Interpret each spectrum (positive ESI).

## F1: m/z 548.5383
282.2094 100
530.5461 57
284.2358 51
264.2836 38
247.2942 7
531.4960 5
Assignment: Ion formula C36H70NO2+; adduct and structure open. A better scan would help confirm this. Some main peaks are unassigned, so the spectrum may be mixed. Retention 3871 s.

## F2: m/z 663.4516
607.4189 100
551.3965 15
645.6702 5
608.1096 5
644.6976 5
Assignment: Ion formula C42H64O4P+; adduct and structure open. A better scan would help confirm this. Some main peaks are unassigned, so the spectrum may be mixed. Retention 3934 s.

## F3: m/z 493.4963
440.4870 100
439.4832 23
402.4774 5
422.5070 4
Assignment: Ion formula probably C33H65O2+. This ion alone may not settle the call. Some main peaks are unassigned, so the spectrum may be mixed. Retention 3892 s.

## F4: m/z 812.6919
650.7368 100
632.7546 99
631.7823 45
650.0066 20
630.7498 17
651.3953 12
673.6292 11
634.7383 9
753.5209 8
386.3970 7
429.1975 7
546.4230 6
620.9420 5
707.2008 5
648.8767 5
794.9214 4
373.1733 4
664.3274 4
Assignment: Ion formula C48H94NO8+; adduct and structure open. A better scan would help confirm this. Some main peaks are unassigned, so the spectrum may be mixed. Retention 3827 s.

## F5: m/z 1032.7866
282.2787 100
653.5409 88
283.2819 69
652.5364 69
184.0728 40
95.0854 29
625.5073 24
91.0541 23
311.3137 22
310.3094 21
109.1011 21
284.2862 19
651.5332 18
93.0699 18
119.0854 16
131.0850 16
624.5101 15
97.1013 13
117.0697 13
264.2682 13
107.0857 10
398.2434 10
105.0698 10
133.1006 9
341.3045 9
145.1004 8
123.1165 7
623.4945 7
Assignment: Ion formula probably C61H109NO9P+. What was isolated is the M+2 isotope of that ion. (p = 0.60). Retention 3867 s.

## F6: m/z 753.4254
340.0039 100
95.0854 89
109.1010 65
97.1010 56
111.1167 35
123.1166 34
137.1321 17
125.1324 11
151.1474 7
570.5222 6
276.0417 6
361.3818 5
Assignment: By mass alone: 151.1474 C11H19+, 137.1321 C10H17+, 125.1324 C9H17+, 123.1166 C9H15+, 111.1167 C8H15+, 109.1010 C8H13+, 97.1010 C7H13+, 95.0854 C7H11+. Retention 3842 s.

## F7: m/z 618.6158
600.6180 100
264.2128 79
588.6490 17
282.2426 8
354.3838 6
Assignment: Ion formula C41H80NO2+; adduct and structure open. A better scan would help confirm this. Some main peaks are unassigned, so the spectrum may be mixed. Retention 3882 s.

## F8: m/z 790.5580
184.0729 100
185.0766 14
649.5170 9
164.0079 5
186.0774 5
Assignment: Tentatively the lipid PS 36:1 (C42H80NO10P, [M+H]+). The call may need more than this one scan. (p = 0.53). Retention 3871 s.
Peaks: 649.5170 = C36H74O7P+ | 184.0729 = C5H15NO4P+

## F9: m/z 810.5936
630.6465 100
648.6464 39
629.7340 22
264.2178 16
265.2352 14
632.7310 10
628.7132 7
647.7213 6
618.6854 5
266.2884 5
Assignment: Ion formula C46H85NO8P+; adduct and structure open. A better scan would help confirm this. Some main peaks are unassigned, so the spectrum may be mixed. Retention 3858 s.

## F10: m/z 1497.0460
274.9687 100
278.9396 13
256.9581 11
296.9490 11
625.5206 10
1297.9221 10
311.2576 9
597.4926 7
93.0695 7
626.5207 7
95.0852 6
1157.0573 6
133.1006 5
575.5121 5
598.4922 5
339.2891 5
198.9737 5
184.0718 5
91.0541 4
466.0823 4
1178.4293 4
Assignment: Ion formula probably C83H152NO17P2+. (p = 0.74). Retention 3945 s.
Peaks: 339.2891 = C21H39O3+ | 311.2576 = C19H35O3+ | 133.1006 = C10H13+ | 95.0852 = C7H11+ | 93.0695 = C7H9+ | 91.0541 = C7H7+

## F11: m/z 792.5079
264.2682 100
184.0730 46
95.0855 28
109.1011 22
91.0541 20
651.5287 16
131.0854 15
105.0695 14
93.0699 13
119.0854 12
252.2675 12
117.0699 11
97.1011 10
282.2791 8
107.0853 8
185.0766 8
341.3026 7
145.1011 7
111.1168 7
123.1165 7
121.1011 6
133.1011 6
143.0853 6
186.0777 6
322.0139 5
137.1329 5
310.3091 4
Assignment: By mass alone: 145.1011 C11H13+, 143.0853 C11H11+, 137.1329 C10H17+, 133.1011 C10H13+, 131.0854 C10H11+, 123.1165 C9H15+, 121.1011 C9H13+, 119.0854 C9H11+, 117.0699 C9H9+, 111.1168 C8H15+, 109.1011 C8H13+, 107.0853 C8H11+, 105.0695 C8H9+, 97.1011 C7H13+, 95.0855 C7H11+, 93.0699 C7H9+, 91.0541 C7H7+. Commonly read as 91.0541 (benzyl or tropylium), though other structures fit. Retention 3913 s.

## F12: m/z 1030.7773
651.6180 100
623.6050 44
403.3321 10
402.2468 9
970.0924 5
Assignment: Ion formula probably C61H109NO9P+. A better scan would help confirm this. (p = 0.70). Retention 3858 s.
Peaks: 403.3321 = C23H48O3P+

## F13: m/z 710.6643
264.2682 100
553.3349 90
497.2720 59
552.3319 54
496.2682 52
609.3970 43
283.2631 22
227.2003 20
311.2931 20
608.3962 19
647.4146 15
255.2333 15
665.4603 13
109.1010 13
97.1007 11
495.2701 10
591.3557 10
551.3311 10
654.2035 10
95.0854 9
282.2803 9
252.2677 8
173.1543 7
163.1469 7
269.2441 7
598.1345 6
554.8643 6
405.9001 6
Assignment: Ion formula probably C44H88NO5+. Some main peaks are unassigned, so the spectrum may be mixed. Retention 3921 s.

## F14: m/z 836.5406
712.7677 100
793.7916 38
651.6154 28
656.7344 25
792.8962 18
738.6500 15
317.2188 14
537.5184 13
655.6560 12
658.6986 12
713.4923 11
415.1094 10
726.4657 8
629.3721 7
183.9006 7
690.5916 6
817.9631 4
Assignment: Ion formula C46H79NO10P+; adduct and structure open. A better scan would help confirm this. Retention 3893 s.

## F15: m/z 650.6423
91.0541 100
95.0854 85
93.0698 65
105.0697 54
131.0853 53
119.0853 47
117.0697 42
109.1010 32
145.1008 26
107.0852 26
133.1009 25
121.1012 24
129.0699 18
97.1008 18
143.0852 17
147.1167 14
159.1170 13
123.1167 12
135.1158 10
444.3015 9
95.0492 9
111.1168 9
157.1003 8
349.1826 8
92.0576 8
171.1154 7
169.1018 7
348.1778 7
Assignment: Ion formula probably C42H84NO3+. This ion alone may not settle the call. (p = 0.57). Retention 3937 s.
Peaks: 159.1170 = C12H15+ | 157.1003 = C12H13+ | 147.1167 = C11H15+ | 145.1008 = C11H13+ | 143.0852 = C11H11+ | 135.1158 = C10H15+ | 133.1009 = C10H13+ | 131.0853 = C10H11+ | 129.0699 = C10H9+ | 123.1167 = C9H15+ | 121.1012 = C9H13+ | 119.0853 = C9H11+ | 117.0697 = C9H9+ | 111.1168 = C8H15+ | 109.1010 = C8H13+ | 107.0852 = C8H11+ | 105.0697 = C8H9+ | 97.1008 = C7H13+ | 95.0854 = C7H11+ | 95.0492 = C6H7O+ | 93.0698 = C7H9+ | 91.0541 = C7H7+

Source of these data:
Sample origin: Mus musculus
Mass spectrometer: LTQ Orbitrap Velos
Run details: strain: C57BL/6J; material: brain cortex; treatment: wild-type West Nile virus; extract: MPLEx chloroform/methanol, lipid phase; time: 2 days; method: LC-MS/MS lipidomics, positive mode, C18 150 mm
Title: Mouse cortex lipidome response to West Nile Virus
